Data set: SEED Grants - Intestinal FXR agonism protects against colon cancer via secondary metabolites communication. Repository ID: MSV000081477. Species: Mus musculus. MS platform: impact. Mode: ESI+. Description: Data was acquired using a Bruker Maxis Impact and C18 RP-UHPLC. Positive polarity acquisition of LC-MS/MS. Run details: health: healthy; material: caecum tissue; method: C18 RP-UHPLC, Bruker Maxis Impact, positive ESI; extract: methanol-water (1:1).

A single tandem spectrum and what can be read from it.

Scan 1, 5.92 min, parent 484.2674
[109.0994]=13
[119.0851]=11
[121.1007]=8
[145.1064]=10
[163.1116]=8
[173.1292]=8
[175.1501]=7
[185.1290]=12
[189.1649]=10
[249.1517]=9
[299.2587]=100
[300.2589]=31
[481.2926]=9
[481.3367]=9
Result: Ion formula probably C21H43NO9P+. A better scan would help confirm this.
